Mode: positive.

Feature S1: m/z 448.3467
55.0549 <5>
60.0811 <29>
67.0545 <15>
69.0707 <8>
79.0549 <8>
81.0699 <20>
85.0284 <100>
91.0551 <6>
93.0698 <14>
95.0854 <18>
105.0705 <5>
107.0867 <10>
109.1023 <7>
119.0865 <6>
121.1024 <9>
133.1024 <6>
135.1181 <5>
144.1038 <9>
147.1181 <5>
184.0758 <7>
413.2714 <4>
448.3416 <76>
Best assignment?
Formula candidates: C24H50NO4S+ 0.12. Fragments with one fitting formula: 119.0865 C9H11+, 105.0705 C8H9+, 95.0854 C7H11+, 93.0698 C7H9+, 91.0551 C7H7+, 85.0284 C4H5O2+, 81.0699 C6H9+, 79.0549 C6H7+, 69.0707 C5H9+, 67.0545 C5H7+, 60.0811 C3H10N+. Elutes at 5.0 min.

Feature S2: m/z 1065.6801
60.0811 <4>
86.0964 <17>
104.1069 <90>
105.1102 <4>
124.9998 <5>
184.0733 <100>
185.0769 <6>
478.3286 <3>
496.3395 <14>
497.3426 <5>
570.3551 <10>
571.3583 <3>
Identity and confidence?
Probably LPC 18:1, C26H52NO7P, as [2M+Na]+. Another ion of the same compound would help confirm this. (p = 0.87). Elutes at 5.1 min.
Peak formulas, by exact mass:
  m/z 104.1069 C5H14NO+
  m/z 86.0964 C5H12N+

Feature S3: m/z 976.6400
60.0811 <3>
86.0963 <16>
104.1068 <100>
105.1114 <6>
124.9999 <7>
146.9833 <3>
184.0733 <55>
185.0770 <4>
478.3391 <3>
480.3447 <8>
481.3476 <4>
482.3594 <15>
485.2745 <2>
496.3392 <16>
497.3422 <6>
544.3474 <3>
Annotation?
Tentatively the lipid LPE 18:1 (C23H46NO7P, [2M+NH4]+). Another ion of the same compound would help confirm this. (p = 0.69). Elutes at 5.2 min.
Peak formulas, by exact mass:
  m/z 184.0733 C5H15NO4P+
  m/z 124.9999 C2H6O4P+
  m/z 104.1068 C5H14NO+
  m/z 86.0963 C5H12N+

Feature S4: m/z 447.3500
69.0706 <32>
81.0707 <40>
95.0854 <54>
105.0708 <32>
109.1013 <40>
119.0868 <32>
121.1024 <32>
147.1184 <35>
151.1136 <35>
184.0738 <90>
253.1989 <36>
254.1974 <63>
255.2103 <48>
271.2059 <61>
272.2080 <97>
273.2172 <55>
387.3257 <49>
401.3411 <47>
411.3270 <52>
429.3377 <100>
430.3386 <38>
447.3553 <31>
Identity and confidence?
Neutral losses: H2O to 429.3377, 2 H2O to 411.3270. Fragments with one fitting formula: 109.1013 C8H13+, 105.0708 C8H9+, 95.0854 C7H11+, 81.0707 C6H9+, 69.0706 C5H9+. Elutes at 5.2 min.

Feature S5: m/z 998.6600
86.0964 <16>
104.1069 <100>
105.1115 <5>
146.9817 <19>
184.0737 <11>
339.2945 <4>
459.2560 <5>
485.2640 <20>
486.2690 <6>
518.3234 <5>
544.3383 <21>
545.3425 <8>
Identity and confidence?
Fragments with one fitting formula: 104.1069 C5H14NO+, 86.0964 C5H12N+. Elutes at 5.2 min.

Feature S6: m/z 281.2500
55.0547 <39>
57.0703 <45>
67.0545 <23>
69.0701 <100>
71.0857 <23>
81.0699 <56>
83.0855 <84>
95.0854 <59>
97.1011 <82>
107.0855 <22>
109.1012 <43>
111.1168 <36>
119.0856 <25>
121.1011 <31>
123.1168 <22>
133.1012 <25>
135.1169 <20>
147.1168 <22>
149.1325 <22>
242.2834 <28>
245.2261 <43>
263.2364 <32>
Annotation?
Fragments with one fitting formula: 81.0699 C6H9+, 71.0857 C5H11+, 69.0701 C5H9+, 67.0545 C5H7+, 57.0703 C4H9+, 55.0547 C4H7+. Elutes at 5.2 min.

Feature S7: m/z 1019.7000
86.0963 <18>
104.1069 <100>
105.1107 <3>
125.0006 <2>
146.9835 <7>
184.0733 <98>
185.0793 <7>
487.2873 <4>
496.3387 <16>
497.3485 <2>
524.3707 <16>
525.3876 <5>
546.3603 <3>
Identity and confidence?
Fragments with one fitting formula: 104.1069 C5H14NO+, 86.0963 C5H12N+. Elutes at 5.4 min.

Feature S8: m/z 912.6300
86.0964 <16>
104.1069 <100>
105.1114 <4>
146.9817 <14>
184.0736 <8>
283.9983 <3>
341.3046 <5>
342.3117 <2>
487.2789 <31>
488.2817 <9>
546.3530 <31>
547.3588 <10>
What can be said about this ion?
Fragments with one fitting formula: 104.1069 C5H14NO+, 86.0964 C5H12N+. Elutes at 5.4 min.

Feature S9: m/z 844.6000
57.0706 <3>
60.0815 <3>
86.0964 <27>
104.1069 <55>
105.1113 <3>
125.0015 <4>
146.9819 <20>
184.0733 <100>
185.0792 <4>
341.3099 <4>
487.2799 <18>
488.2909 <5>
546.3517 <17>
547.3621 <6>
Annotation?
Fragments with one fitting formula: 104.1069 C5H14NO+, 86.0964 C5H12N+. Elutes at 5.4 min.

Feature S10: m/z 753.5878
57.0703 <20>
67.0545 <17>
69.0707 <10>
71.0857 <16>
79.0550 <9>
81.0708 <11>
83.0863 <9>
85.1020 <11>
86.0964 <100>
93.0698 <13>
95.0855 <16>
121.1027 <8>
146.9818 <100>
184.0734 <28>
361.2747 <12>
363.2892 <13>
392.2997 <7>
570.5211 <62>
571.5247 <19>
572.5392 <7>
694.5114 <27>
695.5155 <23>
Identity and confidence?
The ion is C41H83N2NaO6P+. This scan alone may not settle the call. (p = 0.93). Elutes at 5.6 min.
Peak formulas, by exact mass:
  m/z 694.5114 C38H74NNaO6P+
  m/z 146.9818 C2H5NaO4P+
  m/z 95.0855 C7H11+
  m/z 93.0698 C7H9+
  m/z 86.0964 C5H12N+
  m/z 85.1020 C6H13+
  m/z 83.0863 C6H11+
  m/z 81.0708 C6H9+
  m/z 79.0550 C6H7+
  m/z 71.0857 C5H11+
  m/z 69.0707 C5H9+
  m/z 67.0545 C5H7+
  m/z 57.0703 C4H9+

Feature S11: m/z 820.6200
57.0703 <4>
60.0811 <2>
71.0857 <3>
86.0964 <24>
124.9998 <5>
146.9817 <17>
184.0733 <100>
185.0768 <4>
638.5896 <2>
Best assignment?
Probably PC O-40:6, C48H86NO7P, as [M+H]+. (p = 0.75). Elutes at 5.6 min.
Peak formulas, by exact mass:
  m/z 184.0733 C5H15NO4P+
  m/z 124.9998 C2H6O4P+
  m/z 86.0964 C5H12N+

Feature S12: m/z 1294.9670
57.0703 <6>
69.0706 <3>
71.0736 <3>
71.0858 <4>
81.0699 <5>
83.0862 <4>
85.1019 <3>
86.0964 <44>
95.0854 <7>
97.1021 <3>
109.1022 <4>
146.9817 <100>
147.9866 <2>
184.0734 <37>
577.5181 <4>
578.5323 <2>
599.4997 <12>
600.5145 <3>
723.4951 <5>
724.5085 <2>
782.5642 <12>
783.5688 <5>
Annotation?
Fragments with one fitting formula: 95.0854 C7H11+, 86.0964 C5H12N+, 57.0703 C4H9+. Elutes at 5.6 min.

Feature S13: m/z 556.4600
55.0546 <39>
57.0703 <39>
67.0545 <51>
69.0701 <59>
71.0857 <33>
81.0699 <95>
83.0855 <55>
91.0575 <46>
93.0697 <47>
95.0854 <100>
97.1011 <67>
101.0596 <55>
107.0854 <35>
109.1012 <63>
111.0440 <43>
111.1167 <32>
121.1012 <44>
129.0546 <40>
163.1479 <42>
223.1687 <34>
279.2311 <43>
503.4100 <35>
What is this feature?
C32H62NO6+; most likely C32H58O6 as [M+NH4]+. No structure assigned. (p = 0.73). Elutes at 5.6 min.
Peak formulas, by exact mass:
  m/z 503.4100 C32H55O4+
  m/z 279.2311 C18H31O2+
  m/z 223.1687 C14H23O2+
  m/z 163.1479 C12H19+
  m/z 129.0546 C6H9O3+
  m/z 121.1012 C9H13+
  m/z 111.1167 C8H15+
  m/z 111.0440 C6H7O2+
  m/z 109.1012 C8H13+
  m/z 107.0854 C8H11+
  m/z 101.0596 C5H9O2+
  m/z 97.1011 C7H13+
  m/z 95.0854 C7H11+
  m/z 93.0697 C7H9+
  m/z 83.0855 C6H11+
  m/z 81.0699 C6H9+
  m/z 71.0857 C5H11+
  m/z 69.0701 C5H9+
  m/z 67.0545 C5H7+
  m/z 57.0703 C4H9+
  m/z 55.0546 C4H7+

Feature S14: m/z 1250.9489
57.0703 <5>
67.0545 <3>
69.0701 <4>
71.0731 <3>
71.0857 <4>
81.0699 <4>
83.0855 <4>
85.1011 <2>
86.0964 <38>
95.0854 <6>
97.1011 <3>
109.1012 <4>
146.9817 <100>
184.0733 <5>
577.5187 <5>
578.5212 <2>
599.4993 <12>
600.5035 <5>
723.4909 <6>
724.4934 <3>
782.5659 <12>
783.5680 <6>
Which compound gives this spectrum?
Fragments with one fitting formula: 95.0854 C7H11+, 86.0964 C5H12N+. Elutes at 5.7 min.

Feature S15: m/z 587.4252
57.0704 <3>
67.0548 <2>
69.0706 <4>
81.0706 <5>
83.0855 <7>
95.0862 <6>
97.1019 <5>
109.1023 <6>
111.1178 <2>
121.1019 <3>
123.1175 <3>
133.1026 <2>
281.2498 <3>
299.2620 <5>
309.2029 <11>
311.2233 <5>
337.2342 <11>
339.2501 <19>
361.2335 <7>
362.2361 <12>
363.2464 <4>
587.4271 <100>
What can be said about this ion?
Ion formula probably C34H60NaO6+. (p = 0.53). Elutes at 5.8 min.
Peak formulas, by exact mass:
  m/z 587.4271 precursor
  m/z 361.2335 C20H34NaO4+
  m/z 339.2501 C18H36NaO4+
  m/z 337.2342 C18H34NaO4+
  m/z 311.2233 C18H31O4+
  m/z 309.2029 C16H30NaO4+
  m/z 123.1175 C9H15+
  m/z 121.1019 C9H13+
  m/z 111.1178 C8H15+
  m/z 97.1019 C7H13+
  m/z 95.0862 C7H11+
  m/z 83.0855 C6H11+
  m/z 81.0706 C6H9+
  m/z 69.0706 C5H9+
  m/z 67.0548 C5H7+
  m/z 57.0704 C4H9+

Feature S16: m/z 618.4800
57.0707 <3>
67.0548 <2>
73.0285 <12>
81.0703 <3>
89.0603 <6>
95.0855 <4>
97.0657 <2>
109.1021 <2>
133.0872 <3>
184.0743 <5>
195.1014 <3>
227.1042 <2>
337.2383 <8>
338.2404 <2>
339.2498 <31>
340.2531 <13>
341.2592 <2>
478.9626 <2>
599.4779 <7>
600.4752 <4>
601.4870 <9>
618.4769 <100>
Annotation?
Fragments with one fitting formula: 109.1021 C8H13+, 97.0657 C6H9O+, 95.0855 C7H11+, 89.0603 C4H9O2+, 81.0703 C6H9+, 73.0285 C3H5O2+, 67.0548 C5H7+, 57.0707 C4H9+. Elutes at 5.8 min.

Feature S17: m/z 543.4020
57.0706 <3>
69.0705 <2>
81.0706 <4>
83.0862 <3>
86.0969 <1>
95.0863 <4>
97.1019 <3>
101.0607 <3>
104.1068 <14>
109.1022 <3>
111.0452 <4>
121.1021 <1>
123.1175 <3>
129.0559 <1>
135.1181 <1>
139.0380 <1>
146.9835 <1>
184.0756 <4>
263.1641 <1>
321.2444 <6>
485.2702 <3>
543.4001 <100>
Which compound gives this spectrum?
Ion formula probably C29H55N2O7+. This spectrum alone may not be enough to confirm it. (p = 0.62). Elutes at 5.8 min.
Peak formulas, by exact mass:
  m/z 543.4001 precursor
  m/z 321.2444 C20H33O3+
  m/z 263.1641 C16H23O3+
  m/z 184.0756 C12H10NO+
  m/z 139.0380 C7H7O3+
  m/z 123.1175 C9H15+
  m/z 121.1021 C9H13+
  m/z 104.1068 C5H14NO+
  m/z 101.0607 C5H9O2+
  m/z 97.1019 C7H13+
  m/z 95.0863 C7H11+
  m/z 86.0969 C5H12N+
  m/z 83.0862 C6H11+
  m/z 81.0706 C6H9+
  m/z 69.0705 C5H9+
  m/z 57.0706 C4H9+

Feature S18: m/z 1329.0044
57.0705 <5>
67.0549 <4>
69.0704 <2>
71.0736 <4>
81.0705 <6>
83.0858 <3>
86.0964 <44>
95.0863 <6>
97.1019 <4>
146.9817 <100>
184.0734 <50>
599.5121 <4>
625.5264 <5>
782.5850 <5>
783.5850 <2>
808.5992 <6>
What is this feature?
Fragments with one fitting formula: 95.0863 C7H11+, 86.0964 C5H12N+, 81.0705 C6H9+. Elutes at 5.8 min.

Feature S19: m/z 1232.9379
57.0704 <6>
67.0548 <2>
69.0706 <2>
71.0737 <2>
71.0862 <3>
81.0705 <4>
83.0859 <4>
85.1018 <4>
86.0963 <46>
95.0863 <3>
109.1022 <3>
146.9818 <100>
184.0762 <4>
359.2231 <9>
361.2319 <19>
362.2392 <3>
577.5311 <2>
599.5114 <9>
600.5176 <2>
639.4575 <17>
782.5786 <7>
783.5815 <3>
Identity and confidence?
Fragments with one fitting formula: 86.0963 C5H12N+, 57.0704 C4H9+. Elutes at 5.8 min.

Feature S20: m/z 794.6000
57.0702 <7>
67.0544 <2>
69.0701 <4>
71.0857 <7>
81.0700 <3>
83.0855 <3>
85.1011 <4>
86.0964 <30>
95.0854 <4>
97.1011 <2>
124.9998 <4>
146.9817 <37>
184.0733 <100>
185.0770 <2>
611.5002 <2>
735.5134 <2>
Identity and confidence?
C46H85NO7P+; most likely C46H84NO7P as [M+H]+. No structure assigned. This scan alone may not settle the call. (p = 0.73). Elutes at 5.8 min.
Peak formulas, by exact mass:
  m/z 184.0733 C5H15NO4P+
  m/z 124.9998 C2H6O4P+
  m/z 86.0964 C5H12N+
  m/z 71.0857 C5H11+
  m/z 57.0702 C4H9+

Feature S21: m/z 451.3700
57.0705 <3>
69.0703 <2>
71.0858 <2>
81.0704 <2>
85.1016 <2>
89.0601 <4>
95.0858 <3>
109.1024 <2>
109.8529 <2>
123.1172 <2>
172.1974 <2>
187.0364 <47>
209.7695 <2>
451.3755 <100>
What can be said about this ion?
Fragments with one fitting formula: 95.0858 C7H11+, 89.0601 C4H9O2+, 57.0705 C4H9+. Elutes at 5.9 min.

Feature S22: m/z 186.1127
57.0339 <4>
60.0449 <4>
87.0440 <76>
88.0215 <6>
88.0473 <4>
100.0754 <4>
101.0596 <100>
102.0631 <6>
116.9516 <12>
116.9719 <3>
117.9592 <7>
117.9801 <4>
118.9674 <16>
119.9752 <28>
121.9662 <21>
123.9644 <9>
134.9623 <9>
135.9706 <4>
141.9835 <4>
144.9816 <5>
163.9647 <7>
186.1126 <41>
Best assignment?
Ion formula probably C9H16NO3+. This scan alone may not settle the call. (p = 0.89). Elutes at 6.0 min.
Peak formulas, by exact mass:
  m/z 186.1126 precursor
  m/z 101.0596 C5H9O2+
  m/z 87.0440 C4H7O2+
  m/z 57.0339 C3H5O+

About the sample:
Source: Homo sapiens
Instrument: Q Exactive
Preparation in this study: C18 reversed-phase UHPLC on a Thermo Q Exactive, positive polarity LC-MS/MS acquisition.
Method: C18 RP-UHPLC, positive mode, Q Exactive
Material: blood plasma
Project: ONR HumanStudy
